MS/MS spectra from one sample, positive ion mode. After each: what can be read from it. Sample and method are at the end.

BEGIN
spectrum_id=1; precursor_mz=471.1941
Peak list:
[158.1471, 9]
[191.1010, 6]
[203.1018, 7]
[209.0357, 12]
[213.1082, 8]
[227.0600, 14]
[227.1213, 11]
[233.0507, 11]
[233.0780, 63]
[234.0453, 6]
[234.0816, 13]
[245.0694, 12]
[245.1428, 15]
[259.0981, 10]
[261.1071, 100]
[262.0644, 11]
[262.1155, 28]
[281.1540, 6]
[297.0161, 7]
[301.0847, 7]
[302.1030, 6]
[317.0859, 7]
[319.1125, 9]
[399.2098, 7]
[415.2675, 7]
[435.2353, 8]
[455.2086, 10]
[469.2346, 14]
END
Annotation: Likely formula C24H32O8 ([M+Na]+, ion C24H32NaO8+). A better scan would help confirm this. Observed at 261 s.
Assigned peaks: 319.1125 C15H20NaO6+ loss of C9H12O2; 261.1071 C13H18NaO4+; 259.0981 C15H15O4+; 233.0780 C11H14NaO4+; 213.1082 C9H18NaO4+

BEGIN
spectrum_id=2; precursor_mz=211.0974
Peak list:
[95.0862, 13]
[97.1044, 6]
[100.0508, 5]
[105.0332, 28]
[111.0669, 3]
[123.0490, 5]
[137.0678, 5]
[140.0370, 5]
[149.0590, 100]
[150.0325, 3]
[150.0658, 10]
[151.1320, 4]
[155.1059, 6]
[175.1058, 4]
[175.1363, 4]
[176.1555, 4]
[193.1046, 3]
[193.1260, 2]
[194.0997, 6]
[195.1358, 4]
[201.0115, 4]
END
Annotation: Likely 2-(2-Hydroxyethoxy)ethyl benzoate, O=C(OCCOCCO)c1ccccc1 (C11H14O4, [M+H]+). Likely class: Benzene and substituted derivatives. A better scan would help confirm this. Observed at 265 s.
Possible structures for C11H14O4 [M+H]+ (probability): 2-(2-Hydroxyethoxy)ethyl benzoate, O=C(OCCOCCO)c1ccccc1, p=0.77; other, p=0.23
Assigned peaks: 155.1059 C9H15O2+ loss of C2O2; 149.0590 C9H9O2+ (*CCOC(=O)c1ccccc1); 105.0332 C7H5O+ benzoyl; 95.0862 C7H11+ loss of C4H4O4

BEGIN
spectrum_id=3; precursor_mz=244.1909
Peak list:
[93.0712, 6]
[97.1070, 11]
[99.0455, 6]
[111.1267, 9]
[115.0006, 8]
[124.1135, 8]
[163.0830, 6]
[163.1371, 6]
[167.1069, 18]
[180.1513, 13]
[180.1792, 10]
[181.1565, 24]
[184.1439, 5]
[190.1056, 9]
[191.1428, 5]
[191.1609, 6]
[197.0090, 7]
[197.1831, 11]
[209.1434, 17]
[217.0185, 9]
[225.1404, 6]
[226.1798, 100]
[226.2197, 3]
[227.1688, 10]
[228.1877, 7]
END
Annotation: Likely formula C13H25NO3 ([M+H]+, ion C13H26NO3+). Observed at 245 s.
Possible structures for C13H25NO3 [M+H]+ (probability): N-Undecanoylglycine, CCCCCCCCCCC(=O)NCC(=O)O, p=0.21; other, p=0.79
Assigned peaks: 226.1798 C13H24NO2+ loss of H2O; 191.1428 C13H19O+ loss of 2 H2O + NH3; 167.1069 C10H15O2+ loss of C3H11NO; 124.1135 C8H14N+ loss of C5H12O3; 99.0455 C5H7O2+ loss of C8H19NO; 93.0712 C7H9+ loss of C6H17NO3

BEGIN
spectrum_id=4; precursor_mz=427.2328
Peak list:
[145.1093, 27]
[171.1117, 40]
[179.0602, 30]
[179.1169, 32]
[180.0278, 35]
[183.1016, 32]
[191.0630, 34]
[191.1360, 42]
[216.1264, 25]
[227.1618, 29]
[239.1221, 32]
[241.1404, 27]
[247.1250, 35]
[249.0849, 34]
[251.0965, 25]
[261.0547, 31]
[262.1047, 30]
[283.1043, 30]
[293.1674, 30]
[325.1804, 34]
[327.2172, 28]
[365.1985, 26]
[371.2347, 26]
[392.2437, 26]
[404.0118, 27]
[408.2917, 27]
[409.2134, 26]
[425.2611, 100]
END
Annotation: Tentative composition C20H36NaO8+. This ion alone may not settle the call. Some main peaks are unassigned, so the spectrum may be mixed. Observed at 253 s.

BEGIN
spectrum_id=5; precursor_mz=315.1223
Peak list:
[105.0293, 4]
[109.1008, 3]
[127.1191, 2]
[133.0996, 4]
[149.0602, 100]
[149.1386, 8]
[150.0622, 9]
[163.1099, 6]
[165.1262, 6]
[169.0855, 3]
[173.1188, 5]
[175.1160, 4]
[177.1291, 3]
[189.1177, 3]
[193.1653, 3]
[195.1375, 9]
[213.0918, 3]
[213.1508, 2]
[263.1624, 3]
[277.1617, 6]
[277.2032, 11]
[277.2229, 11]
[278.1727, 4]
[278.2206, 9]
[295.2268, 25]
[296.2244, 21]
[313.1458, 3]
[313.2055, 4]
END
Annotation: Tentative composition C18H19O5+. Observed at 249 s.
Possible structures for C18H18O5 [M+H]+ (probability): Diethylene glycol dibenzoate, O=C(OCCOCCOC(=O)c1ccccc1)c1ccccc1, p=0.34; other, p=0.66
Assigned peaks: 149.0602 C9H9O2+ loss of C9H10O3; 133.0996 C10H13+ loss of C8H6O5

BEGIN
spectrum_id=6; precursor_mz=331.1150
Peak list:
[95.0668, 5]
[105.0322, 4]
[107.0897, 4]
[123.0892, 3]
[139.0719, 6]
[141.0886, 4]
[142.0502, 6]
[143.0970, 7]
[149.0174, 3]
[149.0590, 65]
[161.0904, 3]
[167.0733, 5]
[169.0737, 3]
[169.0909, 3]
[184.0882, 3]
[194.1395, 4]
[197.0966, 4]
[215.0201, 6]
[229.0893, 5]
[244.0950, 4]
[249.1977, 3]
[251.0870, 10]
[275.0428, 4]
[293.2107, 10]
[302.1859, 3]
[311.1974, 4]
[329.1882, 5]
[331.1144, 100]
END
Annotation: Likely formula C18H18O6 ([M+H]+, ion C18H19O6+). A better scan would help confirm this. Observed at 257 s.
Assigned peaks: 331.1144 C18H19O6+ (precursor); 197.0966 C14H13O+ loss of C4H6O5; 149.0590 C9H9O2+ loss of C9H10O4; 105.0322 C7H5O+

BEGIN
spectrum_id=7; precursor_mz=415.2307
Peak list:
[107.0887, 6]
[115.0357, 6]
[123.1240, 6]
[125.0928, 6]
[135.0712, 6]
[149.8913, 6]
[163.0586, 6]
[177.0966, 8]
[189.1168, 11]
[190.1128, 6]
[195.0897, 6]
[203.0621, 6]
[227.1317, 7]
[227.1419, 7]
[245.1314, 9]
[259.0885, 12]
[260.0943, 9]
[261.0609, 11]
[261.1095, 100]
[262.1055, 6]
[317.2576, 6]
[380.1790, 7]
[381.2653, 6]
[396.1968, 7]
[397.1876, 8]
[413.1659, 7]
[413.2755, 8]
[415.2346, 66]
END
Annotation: Tentative composition C21H35O8+. This ion alone may not settle the call. Some main peaks are unassigned, so the spectrum may be mixed. Observed at 258 s.

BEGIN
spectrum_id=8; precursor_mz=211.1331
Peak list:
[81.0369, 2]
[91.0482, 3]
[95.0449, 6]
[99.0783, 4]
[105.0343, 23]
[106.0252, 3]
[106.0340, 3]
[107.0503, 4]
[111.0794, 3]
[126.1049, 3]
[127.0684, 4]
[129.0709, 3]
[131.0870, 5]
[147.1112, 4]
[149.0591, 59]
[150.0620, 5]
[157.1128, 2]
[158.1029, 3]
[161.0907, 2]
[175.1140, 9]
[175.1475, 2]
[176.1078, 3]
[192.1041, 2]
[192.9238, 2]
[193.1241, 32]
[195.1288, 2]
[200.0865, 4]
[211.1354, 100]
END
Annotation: Likely formula C12H18O3 ([M+H]+, ion C12H19O3+). Observed at 266 s.
Assigned peaks: 211.1354 C12H19O3+ (precursor); 193.1241 C12H17O2+ loss of H2O; 149.0591 C9H9O2+ loss of C3H10O; 131.0870 C10H11+ loss of C2H8O3; 129.0709 C10H9+ loss of C2H10O3; 111.0794 C7H11O+ loss of C5H8O2; 107.0503 C7H7O+ loss of C5H12O2; 105.0343 C7H5O+ loss of C5H14O2

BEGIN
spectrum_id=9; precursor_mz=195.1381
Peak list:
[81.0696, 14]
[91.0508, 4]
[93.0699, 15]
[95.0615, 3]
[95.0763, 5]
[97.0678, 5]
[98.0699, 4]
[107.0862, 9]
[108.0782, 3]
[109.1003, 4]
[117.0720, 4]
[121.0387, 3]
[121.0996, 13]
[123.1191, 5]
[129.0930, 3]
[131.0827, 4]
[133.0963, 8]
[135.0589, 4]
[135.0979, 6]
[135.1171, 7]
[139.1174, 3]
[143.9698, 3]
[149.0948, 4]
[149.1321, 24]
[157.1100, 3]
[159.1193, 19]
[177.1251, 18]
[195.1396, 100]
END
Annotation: The ion is C12H19O2+. A better scan would help confirm this. Observed at 249 s.

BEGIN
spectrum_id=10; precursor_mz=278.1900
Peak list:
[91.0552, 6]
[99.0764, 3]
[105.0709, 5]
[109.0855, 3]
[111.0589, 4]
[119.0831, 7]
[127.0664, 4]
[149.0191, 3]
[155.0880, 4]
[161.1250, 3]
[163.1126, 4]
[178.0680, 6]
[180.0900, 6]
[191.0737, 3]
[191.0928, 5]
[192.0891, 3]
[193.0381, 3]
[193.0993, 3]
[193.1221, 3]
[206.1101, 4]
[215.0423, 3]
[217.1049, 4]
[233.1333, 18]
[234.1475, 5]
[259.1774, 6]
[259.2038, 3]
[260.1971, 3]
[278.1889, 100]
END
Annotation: Tentative composition C20H24N+. Observed at 250 s.

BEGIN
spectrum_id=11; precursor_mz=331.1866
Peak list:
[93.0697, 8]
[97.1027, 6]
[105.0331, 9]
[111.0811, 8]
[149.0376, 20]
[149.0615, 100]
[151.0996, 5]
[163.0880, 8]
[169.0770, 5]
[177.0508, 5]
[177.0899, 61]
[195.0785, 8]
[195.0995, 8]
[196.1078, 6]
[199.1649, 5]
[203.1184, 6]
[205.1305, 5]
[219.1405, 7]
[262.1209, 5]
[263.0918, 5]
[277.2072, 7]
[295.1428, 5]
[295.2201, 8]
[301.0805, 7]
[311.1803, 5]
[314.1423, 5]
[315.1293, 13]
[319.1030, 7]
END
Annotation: Tentative composition C20H27O4+. A better scan would help confirm this. Observed at 260 s.
Assigned peaks: 219.1405 C14H19O2+ loss of C6H8O2; 177.0899 C11H13O2+ loss of C9H14O2; 149.0615 C9H9O2+ loss of C11H18O2; 111.0811 C7H11O+; 105.0331 C7H5O+; 97.1027 C7H13+; 93.0697 C7H9+

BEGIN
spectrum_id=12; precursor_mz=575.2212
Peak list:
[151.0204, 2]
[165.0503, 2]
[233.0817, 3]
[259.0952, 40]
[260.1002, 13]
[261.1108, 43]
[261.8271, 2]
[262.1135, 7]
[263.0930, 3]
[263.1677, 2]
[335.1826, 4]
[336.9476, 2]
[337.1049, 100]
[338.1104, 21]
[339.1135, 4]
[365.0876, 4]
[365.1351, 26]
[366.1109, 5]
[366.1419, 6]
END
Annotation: Tentative composition C31H36NaO9+. Observed at 257 s.

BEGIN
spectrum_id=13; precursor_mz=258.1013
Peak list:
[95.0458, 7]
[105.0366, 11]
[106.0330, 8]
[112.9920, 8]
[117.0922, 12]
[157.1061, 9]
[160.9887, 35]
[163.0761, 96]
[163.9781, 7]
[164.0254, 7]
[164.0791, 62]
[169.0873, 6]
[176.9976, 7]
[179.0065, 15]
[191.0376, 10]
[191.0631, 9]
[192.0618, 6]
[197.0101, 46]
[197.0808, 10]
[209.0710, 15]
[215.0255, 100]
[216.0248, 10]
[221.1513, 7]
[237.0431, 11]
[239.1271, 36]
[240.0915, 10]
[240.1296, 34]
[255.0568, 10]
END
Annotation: Mass differences fit H2O to 240.0915. Observed at 247 s.

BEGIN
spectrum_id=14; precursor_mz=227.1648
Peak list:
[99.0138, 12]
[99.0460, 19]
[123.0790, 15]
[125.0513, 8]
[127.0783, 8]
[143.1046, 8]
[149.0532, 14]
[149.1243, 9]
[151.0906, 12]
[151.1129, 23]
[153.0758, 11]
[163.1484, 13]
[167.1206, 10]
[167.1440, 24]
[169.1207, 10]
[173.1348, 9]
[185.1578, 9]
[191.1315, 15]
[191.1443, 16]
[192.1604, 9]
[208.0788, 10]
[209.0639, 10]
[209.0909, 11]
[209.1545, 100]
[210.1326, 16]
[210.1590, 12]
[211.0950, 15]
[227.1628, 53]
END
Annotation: Tentative composition C13H23O3+. Observed at 254 s.
Assigned peaks: 227.1628 C13H23O3+ (precursor); 209.1545 C13H21O2+ loss of H2O; 191.1443 C13H19O+ loss of 2 H2O; 169.1207 C10H17O2+ loss of C3H6O; 167.1440 C11H19O+ loss of C2H4O2; 163.1484 C12H19+ loss of CH2O2 + H2O; 151.1129 C10H15O+ loss of C3H8O2; 123.0790 C8H11O+ loss of C5H12O2

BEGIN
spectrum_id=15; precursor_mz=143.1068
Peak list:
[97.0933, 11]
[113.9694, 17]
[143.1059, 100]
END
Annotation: The ion is C8H15O2+. A better scan would help confirm this. Observed at 267 s.

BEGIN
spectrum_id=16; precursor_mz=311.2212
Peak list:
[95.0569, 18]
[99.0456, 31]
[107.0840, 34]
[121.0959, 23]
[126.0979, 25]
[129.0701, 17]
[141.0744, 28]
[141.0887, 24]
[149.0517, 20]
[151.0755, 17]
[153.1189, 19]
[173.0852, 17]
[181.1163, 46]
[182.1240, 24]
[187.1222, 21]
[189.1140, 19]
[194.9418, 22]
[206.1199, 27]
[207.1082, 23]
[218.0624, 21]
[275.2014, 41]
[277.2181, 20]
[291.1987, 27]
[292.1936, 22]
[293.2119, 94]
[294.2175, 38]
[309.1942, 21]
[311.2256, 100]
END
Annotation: Tentative composition C18H31O4+. Some main peaks are unassigned, so the spectrum may be mixed. Observed at 267 s.

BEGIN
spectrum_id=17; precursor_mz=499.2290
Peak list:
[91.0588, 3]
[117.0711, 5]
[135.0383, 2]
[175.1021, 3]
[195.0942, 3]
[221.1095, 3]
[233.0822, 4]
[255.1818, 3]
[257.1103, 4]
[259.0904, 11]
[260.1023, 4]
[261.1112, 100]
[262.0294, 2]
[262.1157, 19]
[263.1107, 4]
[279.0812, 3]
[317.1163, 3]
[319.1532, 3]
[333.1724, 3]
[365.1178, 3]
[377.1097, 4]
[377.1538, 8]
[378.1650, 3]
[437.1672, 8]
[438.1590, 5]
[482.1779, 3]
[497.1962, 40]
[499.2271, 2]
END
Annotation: Tentative composition C26H36NaO8+. Observed at 255 s.
Assigned peaks: 499.2271 C26H36NaO8+ (precursor); 377.1538 C18H26NaO7+ loss of C8H10O; 233.0822 C13H13O4+; 117.0711 C9H9+

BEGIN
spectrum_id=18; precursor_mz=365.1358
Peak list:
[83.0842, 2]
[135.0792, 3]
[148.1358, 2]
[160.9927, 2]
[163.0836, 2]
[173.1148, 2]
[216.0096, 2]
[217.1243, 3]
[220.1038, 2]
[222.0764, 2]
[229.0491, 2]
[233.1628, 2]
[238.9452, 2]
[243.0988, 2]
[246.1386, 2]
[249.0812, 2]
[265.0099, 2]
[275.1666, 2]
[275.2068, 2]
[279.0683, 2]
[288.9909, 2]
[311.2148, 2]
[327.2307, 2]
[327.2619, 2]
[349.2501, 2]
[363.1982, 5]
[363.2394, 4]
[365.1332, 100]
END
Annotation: The ion is C20H22NaO5+. This ion alone may not settle the call. Observed at 251 s.

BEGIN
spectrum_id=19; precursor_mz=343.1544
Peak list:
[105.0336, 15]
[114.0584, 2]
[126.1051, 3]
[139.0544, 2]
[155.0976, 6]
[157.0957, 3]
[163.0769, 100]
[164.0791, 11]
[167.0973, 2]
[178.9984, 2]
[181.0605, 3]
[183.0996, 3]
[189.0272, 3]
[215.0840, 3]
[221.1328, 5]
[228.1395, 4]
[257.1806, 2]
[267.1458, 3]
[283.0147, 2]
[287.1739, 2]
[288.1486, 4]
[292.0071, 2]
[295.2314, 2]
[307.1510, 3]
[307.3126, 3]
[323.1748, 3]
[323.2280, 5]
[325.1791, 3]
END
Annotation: Likely Di(propylene glycol) dibenzoate, CC(COCC(C)OC(=O)c1ccccc1)OC(=O)c1ccccc1 (C20H22O5, [M+H]+). A better scan would help confirm this. Observed at 267 s.
Possible structures for C20H22O5 [M+H]+ (probability): Di(propylene glycol) dibenzoate, CC(COCC(C)OC(=O)c1ccccc1)OC(=O)c1ccccc1, p=0.74; 2-(2-benzoyloxypropoxy)propyl benzoate, CC(COC(=O)c1ccccc1)OCC(C)OC(=O)c1ccccc1, p=0.05; 3-(2-benzoyloxypropoxy)propyl benzoate, CC(COCCCOC(=O)c1ccccc1)OC(=O)c1ccccc1, p=0.03; other, p=0.18
Assigned peaks: 221.1328 C17H17+ loss of C3H6O5; 163.0769 C10H11O2+ (*CC(C)OC(=O)c1ccccc1); 105.0336 C7H5O+ benzoyl

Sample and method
Sample origin: Homo sapiens
Acquired on: maXis
Preparation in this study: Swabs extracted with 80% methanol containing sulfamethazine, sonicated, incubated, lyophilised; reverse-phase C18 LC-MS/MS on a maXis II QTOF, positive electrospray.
Sample metadata: method: reverse phase C18, positive ESI, maXis II; extract: 80% methanol; clinical group: deceased; treatment: decomposition of donor body outdoors; material: skin swab
Data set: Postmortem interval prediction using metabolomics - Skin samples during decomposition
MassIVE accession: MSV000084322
